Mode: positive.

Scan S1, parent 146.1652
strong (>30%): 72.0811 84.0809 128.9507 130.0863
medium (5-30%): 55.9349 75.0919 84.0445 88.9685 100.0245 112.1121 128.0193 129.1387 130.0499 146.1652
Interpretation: Likely spermidine, NCCCCNCCCN (C7H19N3, [M+H]+). Some main peaks are unassigned, so the spectrum may be mixed. Eluted at 0.2 min.

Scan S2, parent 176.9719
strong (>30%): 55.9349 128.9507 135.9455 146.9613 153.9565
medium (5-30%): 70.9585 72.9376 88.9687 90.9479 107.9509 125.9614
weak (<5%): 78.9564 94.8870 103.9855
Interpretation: Likely inorganic or metal-containing ion. Eluted at 0.1 min.

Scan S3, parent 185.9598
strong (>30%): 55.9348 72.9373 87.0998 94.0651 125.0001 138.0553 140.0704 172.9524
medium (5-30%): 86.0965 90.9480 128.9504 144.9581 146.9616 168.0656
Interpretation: Formula: undetermined. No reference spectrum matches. Eluted at 0.3 min.

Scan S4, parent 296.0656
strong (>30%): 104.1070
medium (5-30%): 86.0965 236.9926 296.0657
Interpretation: Likely Glycero-3-phosphocholine, C[N+](C)(C)CCOP(=O)([O-])OCC(O)CO (C8H20NO6P, [M+K]+). Class: Glycerophospholipids. Eluted at 0.3 min.
Peaks: 296.0657 = precursor; 236.9926 = C5H11KO6P+ (*CCOP(=O)([O-])OCC(O)CO); 104.1070 = C5H14NO+ choline; 86.0965 = C5H12N+
Ranked candidates for C8H20NO6P [M+K]+: Glycero-3-phosphocholine, C[N+](C)(C)CCOP(=O)([O-])OCC(O)CO (0.87); none of these (0.13)

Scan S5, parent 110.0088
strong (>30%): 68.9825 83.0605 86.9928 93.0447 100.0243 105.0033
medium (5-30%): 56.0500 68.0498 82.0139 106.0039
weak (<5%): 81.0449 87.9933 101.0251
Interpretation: Likely magnesium adduct ion: MgC3H4NO2+. Eluted at 0.2 min.

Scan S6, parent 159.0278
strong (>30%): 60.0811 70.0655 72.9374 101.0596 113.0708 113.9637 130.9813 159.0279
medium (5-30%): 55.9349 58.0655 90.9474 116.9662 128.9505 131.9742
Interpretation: Likely inorganic or metal-containing ion. This scan alone may not settle the call. Eluted at 0.3 min.

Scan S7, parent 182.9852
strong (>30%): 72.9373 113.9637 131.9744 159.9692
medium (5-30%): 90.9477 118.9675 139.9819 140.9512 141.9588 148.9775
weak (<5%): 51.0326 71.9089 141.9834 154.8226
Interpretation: Likely inorganic or metal-containing ion. Eluted at 0.1 min.

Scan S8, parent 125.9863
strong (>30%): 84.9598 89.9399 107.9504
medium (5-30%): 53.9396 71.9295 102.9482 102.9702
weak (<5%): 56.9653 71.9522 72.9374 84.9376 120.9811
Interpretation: Likely inorganic or metal-containing ion. Eluted at 0.1 min.

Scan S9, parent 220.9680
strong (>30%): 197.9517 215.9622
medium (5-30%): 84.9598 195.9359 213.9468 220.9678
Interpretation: Likely inorganic or metal-containing ion. Eluted at 0.3 min.

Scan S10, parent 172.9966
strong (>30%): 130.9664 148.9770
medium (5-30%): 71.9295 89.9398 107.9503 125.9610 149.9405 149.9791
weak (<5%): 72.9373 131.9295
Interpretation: Likely inorganic or metal-containing ion. Eluted at 0.1 min.

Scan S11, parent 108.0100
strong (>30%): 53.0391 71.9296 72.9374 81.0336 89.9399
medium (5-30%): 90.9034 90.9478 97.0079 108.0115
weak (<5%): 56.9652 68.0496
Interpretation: Formula: undetermined. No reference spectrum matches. Eluted at 0.3 min.

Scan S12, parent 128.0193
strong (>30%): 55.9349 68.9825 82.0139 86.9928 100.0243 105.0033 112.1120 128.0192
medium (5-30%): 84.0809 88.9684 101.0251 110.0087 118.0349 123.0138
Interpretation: Likely magnesium adduct ion: MgC3H6NO3+. Eluted at 0.2 min.

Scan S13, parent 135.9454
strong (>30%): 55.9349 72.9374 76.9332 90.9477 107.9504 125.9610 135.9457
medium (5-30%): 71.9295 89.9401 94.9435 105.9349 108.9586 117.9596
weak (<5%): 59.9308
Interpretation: Likely inorganic or metal-containing ion. Eluted at 0.1 min.

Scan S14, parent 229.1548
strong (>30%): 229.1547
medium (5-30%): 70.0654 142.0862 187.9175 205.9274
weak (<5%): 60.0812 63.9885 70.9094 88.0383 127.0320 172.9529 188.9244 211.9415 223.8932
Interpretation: Ion C11H21N2O3+, likely [M+H]+ of C11H20N2O3; structure open. This scan alone may not settle the call. Eluted at 0.4 min.
Peaks: 229.1547 = precursor; 142.0862 = C7H12NO2+ (loss of C4H9NO); 88.0383 = C3H6NO2+; 70.0654 = C4H8N+; 60.0812 = C3H10N+

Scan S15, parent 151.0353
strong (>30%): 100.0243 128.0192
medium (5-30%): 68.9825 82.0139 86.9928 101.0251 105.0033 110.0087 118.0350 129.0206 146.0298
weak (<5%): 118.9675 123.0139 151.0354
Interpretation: Likely magnesium adduct ion: MgC5H7N2O2+. Eluted at 0.2 min.

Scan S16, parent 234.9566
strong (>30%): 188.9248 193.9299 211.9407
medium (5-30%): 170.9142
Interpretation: Likely inorganic or metal-containing ion. Eluted at 0.4 min.

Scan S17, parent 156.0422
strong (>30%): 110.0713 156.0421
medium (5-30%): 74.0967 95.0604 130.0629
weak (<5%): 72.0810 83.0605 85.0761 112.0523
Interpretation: Likely inorganic or metal-containing ion. This scan alone may not settle the call. Eluted at 0.2 min.

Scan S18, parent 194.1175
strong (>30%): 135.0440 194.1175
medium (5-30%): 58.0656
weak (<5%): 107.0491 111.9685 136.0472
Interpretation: Tentatively (4-carboxyphenyl)methyl-trimethylazanium, C[N+](C)(C)Cc1ccc(C(=O)O)cc1 (C11H16NO2, [M]+). Eluted at 0.0 min.
Peaks: 194.1175 = precursor; 135.0440 = C8H7O2+ (loss of C3H9N); 58.0656 = C3H8N+
Ranked candidates for C11H16NO2 [M]+: (4-carboxyphenyl)methyl-trimethylazanium, C[N+](C)(C)Cc1ccc(C(=O)O)cc1 (0.58); (3-carboxyphenyl)methyl-trimethylazanium, C[N+](C)(C)Cc1cccc(C(=O)O)c1 (0.06); none of these (0.36)

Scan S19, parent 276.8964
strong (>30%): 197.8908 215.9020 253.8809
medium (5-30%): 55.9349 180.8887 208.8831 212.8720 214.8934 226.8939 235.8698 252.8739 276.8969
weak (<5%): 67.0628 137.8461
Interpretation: Likely inorganic or metal-containing ion. Eluted at 0.0 min.

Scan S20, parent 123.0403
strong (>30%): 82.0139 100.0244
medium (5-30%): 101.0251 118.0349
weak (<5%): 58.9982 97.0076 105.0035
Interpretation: Likely magnesium adduct ion: MgC4H7N2O+. Eluted at 0.2 min.

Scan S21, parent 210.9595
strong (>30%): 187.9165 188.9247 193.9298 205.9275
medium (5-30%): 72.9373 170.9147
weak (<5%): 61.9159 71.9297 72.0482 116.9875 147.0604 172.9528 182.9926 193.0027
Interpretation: Likely inorganic or metal-containing ion. Eluted at 0.3 min.

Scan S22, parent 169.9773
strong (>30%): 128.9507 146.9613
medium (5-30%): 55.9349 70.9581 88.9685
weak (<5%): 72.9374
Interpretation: Likely inorganic or metal-containing ion. Eluted at 0.2 min.

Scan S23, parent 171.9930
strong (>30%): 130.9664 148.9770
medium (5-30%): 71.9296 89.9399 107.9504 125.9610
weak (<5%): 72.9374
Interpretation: Likely inorganic or metal-containing ion. Eluted at 0.1 min.

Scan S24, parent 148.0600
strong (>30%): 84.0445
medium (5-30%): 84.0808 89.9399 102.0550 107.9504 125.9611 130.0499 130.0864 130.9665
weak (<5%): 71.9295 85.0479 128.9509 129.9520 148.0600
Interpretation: Likely glutamic acid, NC(CCC(=O)O)C(=O)O (C5H9NO4, [M+H]+). This scan alone may not settle the call. Eluted at 0.3 min.
Peaks: 148.0600 = precursor; 130.0499 = C5H8NO3+ (loss of H2O); 102.0550 = C4H8NO2+ (loss of CH2O2); 84.0445 = C4H6NO+ (loss of CH2O2 + H2O)
Ranked candidates for C5H9NO4 [M+H]+: glutamic acid, NC(CCC(=O)O)C(=O)O (0.89); none of these (0.11)

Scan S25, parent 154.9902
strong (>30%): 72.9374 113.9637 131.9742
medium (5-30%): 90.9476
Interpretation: Likely inorganic or metal-containing ion. Eluted at 0.1 min.

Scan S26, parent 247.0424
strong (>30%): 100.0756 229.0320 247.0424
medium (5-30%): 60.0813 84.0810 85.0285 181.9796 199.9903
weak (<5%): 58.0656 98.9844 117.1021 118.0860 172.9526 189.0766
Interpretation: Mass differences fit H2O to 229.0320. Formula candidates: C5H15N2O5S2+ 0.19. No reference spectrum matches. Eluted at 0.3 min.

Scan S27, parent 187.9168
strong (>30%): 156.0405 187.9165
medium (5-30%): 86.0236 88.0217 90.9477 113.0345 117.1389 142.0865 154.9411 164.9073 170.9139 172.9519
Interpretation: Formula: undetermined. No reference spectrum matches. Eluted at 0.4 min.

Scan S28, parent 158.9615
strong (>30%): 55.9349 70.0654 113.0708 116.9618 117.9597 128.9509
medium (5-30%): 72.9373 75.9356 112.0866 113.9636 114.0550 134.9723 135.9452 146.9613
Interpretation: Likely inorganic or metal-containing ion. This scan alone may not settle the call. Eluted at 0.2 min.

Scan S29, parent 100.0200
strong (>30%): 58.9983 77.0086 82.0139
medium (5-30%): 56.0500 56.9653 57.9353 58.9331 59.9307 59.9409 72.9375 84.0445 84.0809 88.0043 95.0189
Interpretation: Formula: undetermined. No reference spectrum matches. Eluted at 0.2 min.

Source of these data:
Sample origin: Mus musculus
MS platform: Q Exactive
Sex: female
Method: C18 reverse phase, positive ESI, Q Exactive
Extract: methanol-water (1:1)
Dataset: ABX 3D Mouse Plates 17-21
